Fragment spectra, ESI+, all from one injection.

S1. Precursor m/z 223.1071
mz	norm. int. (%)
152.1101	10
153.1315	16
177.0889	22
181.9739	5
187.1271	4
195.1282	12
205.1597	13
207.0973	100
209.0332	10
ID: Tentative composition C11H15N2O3+. Another ion of the same compound would help confirm this. Some main peaks are unassigned, so the spectrum may be mixed. RT 12.2 min. Collision energy 35.

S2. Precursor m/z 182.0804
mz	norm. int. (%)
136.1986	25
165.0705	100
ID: Composition C9H12NO3+; not identified further. This scan alone may not settle the call. Some main peaks are unassigned, so the spectrum may be mixed. RT 11.8 min. Collision energy 35.

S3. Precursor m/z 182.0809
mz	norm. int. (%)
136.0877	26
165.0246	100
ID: Composition C9H12NO3+; not identified further. This scan alone may not settle the call. Some main peaks are unassigned, so the spectrum may be mixed. RT 12.0 min. Collision energy 35.

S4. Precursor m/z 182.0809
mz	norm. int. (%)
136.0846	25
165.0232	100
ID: Composition C9H12NO3+; not identified further. This scan alone may not settle the call. Some main peaks are unassigned, so the spectrum may be mixed. RT 11.9 min. Collision energy 35.

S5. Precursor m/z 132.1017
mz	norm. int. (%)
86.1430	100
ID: Tentative composition C6H14NO2+. This scan alone may not settle the call. Some main peaks are unassigned, so the spectrum may be mixed. RT 12.1 min. Collision energy 35.

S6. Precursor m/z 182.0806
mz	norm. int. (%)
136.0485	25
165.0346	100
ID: Composition C9H12NO3+; not identified further. This scan alone may not settle the call. Some main peaks are unassigned, so the spectrum may be mixed. RT 11.8 min. Collision energy 35.

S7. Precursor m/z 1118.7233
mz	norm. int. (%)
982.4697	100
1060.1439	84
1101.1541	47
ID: Tentative composition C60H96N9O11+. Another ion of the same compound would help confirm this. Some main peaks are unassigned, so the spectrum may be mixed. RT 11.9 min. Collision energy 35.

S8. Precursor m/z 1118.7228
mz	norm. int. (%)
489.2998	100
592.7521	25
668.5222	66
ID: Tentative composition C60H96N9O11+. Another ion of the same compound would help confirm this. RT 12.0 min. Collision energy 35.

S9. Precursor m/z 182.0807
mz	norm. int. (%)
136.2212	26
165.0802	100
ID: Tentative composition C9H12NO3+. This scan alone may not settle the call. Some main peaks are unassigned, so the spectrum may be mixed. RT 12.2 min. Collision energy 35.

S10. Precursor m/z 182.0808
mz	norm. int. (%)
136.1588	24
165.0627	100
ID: Composition C9H12NO3+; not identified further. This scan alone may not settle the call. Some main peaks are unassigned, so the spectrum may be mixed. RT 12.3 min. Collision energy 35.

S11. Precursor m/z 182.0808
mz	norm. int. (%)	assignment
136.1269	25
165.0535	100	C9H9O3+ (NH3 lost)
ID: Composition C9H12NO3+; not identified further. This scan alone may not settle the call. RT 11.9 min. Collision energy 35.

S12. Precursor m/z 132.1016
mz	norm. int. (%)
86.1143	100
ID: Tentative composition C6H14NO2+. This scan alone may not settle the call. Some main peaks are unassigned, so the spectrum may be mixed. RT 12.2 min. Collision energy 35.

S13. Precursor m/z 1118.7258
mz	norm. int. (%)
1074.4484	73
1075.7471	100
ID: Tentative composition C60H96N9O11+. Another ion of the same compound would help confirm this. Some main peaks are unassigned, so the spectrum may be mixed. RT 11.9 min. Collision energy 35.

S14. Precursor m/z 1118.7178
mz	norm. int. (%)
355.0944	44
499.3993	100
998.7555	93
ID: Tentative composition C60H96N9O11+. Another ion of the same compound would help confirm this. RT 11.8 min. Collision energy 35.

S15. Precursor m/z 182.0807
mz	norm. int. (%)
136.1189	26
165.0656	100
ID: Tentative composition C9H12NO3+. Some main peaks are unassigned, so the spectrum may be mixed. RT 12.2 min. Collision energy 35.

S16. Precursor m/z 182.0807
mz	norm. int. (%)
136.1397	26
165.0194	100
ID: Composition C9H12NO3+; not identified further. This scan alone may not settle the call. Some main peaks are unassigned, so the spectrum may be mixed. RT 12.2 min. Collision energy 35.

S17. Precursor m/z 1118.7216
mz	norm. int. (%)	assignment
389.0706	56
876.9061	34
962.5746	100	C50H76N9O10+
1089.8936	37
ID: Tentatively Aureobasidin A, CCC(C)C1NC(=O)C2CCCN2C(=O)C(Cc2ccccc2)N(C)C(=O)C(Cc2ccccc2)NC(=O)C(C(C)C)N(C)C(=O)C(C(C)CC)OC(=O)C(C(C)(C)O)N(C)C(=O)C(CC(C)C)NC(=O)C(C(C)C)N(C)C1=O or a related isomer (C60H92N8O11, [M+NH4]+). Another ion of the same compound would help confirm this. RT 11.8 min. Collision energy 35.

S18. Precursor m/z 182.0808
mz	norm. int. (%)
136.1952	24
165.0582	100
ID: Composition C9H12NO3+; not identified further. This scan alone may not settle the call. RT 11.8 min. Collision energy 35.

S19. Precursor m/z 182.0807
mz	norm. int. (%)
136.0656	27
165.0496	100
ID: Composition C9H12NO3+; not identified further. This scan alone may not settle the call. Some main peaks are unassigned, so the spectrum may be mixed. RT 12.2 min. Collision energy 35.

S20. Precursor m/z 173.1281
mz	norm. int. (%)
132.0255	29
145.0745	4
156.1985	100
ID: Composition C8H17N2O2+; not identified further. This scan alone may not settle the call. Some main peaks are unassigned, so the spectrum may be mixed. RT 11.9 min. Collision energy 35.

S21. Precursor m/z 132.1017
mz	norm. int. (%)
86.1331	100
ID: Tentative composition C6H14NO2+. This scan alone may not settle the call. Some main peaks are unassigned, so the spectrum may be mixed. RT 12.1 min. Collision energy 35.

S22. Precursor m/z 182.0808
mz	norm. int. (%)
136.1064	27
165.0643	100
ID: Tentative composition C9H12NO3+. Some main peaks are unassigned, so the spectrum may be mixed. RT 11.9 min. Collision energy 35.

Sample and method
Study organism: Brassica oleracea var. capitata
Acquired on: LTQ-FT (Thermo Fisher Scientific)
This injection: cultivar: T-767; tissue: leaf; organism: Brassica oleracea var. capitata
Project: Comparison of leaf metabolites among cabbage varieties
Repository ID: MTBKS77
